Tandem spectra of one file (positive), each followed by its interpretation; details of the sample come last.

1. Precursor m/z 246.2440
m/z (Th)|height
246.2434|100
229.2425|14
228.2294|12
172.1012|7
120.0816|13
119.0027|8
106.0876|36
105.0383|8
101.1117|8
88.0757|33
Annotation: Composition C14H32NO2+; not identified further. A better scan would help confirm this. RT 218 s.

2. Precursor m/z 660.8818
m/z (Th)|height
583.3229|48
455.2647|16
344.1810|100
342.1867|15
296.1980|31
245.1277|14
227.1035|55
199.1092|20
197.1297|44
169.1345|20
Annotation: Fragments with one fitting formula: 169.1345 C9H17N2O+. Formula: undetermined. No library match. RT 205 s.

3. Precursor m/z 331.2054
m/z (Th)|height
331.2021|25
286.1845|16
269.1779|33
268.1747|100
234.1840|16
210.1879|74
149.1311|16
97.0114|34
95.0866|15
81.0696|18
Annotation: Neutral losses: CH3NO to 286.1845. Fragments with one fitting formula: 81.0696 C6H9+. Formula: undetermined. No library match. RT 195 s.

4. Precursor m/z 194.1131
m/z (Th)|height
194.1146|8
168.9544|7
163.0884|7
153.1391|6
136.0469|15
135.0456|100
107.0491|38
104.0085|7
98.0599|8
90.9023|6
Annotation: Formula: undetermined. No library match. RT 266 s.

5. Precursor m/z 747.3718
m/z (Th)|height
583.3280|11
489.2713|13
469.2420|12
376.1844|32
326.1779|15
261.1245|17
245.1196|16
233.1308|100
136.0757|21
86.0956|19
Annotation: Likely formula C39H50N6O9 ([M+H]+, ion C39H51N6O9+). A better scan would help confirm this. Estimated probability 0.80. RT 208 s.
Peak formulas, by exact mass: 489.2713 C25H37N4O6+; 261.1245 C14H17N2O3+; 136.0757 C8H10NO+; 86.0956 C5H12N+

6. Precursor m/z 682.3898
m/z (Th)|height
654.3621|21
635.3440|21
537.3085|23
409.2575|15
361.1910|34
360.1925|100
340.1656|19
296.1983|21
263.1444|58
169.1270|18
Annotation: Formula: undetermined. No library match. RT 207 s.

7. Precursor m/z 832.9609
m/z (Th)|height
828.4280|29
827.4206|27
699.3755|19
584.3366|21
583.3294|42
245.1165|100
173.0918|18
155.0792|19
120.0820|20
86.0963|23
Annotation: Fragments with one fitting formula: 173.0918 C7H13N2O3+, 86.0963 C5H12N+. Formula: undetermined. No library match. RT 197 s.

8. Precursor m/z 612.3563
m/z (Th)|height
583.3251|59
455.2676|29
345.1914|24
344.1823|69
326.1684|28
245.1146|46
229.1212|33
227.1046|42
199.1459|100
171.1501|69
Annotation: Fragments with one fitting formula: 171.1501 C9H19N2O+. Formula: undetermined. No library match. RT 199 s.

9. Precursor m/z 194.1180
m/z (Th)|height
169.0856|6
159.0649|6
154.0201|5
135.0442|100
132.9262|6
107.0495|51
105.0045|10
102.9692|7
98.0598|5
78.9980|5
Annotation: Composition C11H16NO2+; not identified further. A better scan would help confirm this. Estimated probability 0.98. RT 242 s.
Structure candidates, most likely first: (4-carboxyphenyl)methyl-trimethylazanium, C[N+](C)(C)Cc1ccc(C(=O)O)cc1 as [M]+: 0.13; 2-phenyl-2-(trimethylazaniumyl)acetate, C[N+](C)(C)C(C(=O)[O-])c1ccccc1 as [M+H]+: 0.03; C[N+](C)(C)CC(=O)c1ccc(O)cc1 as [M]+ (in silico): 0.03; other: 0.81
Peak formulas, by exact mass: 135.0442 C8H7O2+; 107.0495 C7H7O+; 98.0598 C5H8NO+

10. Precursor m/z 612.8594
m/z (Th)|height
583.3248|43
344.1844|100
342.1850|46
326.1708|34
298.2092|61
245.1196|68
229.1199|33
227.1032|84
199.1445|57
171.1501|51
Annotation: Fragments with one fitting formula: 171.1501 C9H19N2O+. Formula: undetermined. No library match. RT 198 s.

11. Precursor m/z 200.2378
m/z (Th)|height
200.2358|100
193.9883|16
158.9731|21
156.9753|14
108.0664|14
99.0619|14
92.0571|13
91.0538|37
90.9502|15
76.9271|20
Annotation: Composition C13H30N+; not identified further. A better scan would help confirm this. Much of the strong signal is not assigned to this ion. RT 230 s.

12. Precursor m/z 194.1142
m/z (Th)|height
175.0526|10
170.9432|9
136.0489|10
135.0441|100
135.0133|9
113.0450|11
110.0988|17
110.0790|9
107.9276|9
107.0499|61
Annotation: Formula: undetermined. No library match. RT 226 s.

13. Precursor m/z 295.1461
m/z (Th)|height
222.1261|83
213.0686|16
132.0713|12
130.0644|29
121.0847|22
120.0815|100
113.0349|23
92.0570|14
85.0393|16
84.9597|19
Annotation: Best ion formula, uncertain: C18H19N2O2+. A better scan would help confirm this. RT 207 s.

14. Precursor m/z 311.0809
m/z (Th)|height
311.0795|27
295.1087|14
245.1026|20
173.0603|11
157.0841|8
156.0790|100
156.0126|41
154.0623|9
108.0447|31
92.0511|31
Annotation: Likely Sulfadimethoxine, COc1cc(NS(=O)(=O)c2ccc(N)cc2)nc(OC)n1 (C12H14N4O4S, [M+H]+). Class: Benzene and substituted derivatives. Estimated probability 0.76. RT 201 s.
Structure candidates for C12H14N4O4S [M+H]+, most likely first: Sulfadimethoxine, COc1cc(NS(=O)(=O)c2ccc(N)cc2)nc(OC)n1: 0.76; sulphamoprine, COc1cc(OC)nc(NS(=O)(=O)c2ccc(N)cc2)n1: 0.09; Sulfadoxine, COc1ncnc(NS(=O)(=O)c2ccc(N)cc2)c1OC: 0.05; other: 0.10
Peak formulas, by exact mass: 311.0795 precursor; 245.1026 C12H13N4O2+; 108.0447 C6H6NO+

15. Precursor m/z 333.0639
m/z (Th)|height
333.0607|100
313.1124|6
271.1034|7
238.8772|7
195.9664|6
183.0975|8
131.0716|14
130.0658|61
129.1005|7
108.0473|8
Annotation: Likely Sulfadimethoxine, COc1cc(NS(=O)(=O)c2ccc(N)cc2)nc(OC)n1 or a close isomer (C12H14N4O4S, [M+Na]+). Another ion of the same compound would help confirm this. Estimated probability 0.74. RT 203 s.
Peak formulas, by exact mass: 333.0607 precursor; 130.0658 C9H8N+; 108.0473 C3H10NOS+

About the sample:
Source: Prevotella veroralis
Acquired on: maXis
This injection: time: 72 h anaerobic incubation; medium: reinforced clostridial medium with bile salts; strain: Prevotella veroralis F0319; method: polar C18 reverse phase, positive ESI, maXis Q-ToF; extract: methanol; material: bacterial culture
Data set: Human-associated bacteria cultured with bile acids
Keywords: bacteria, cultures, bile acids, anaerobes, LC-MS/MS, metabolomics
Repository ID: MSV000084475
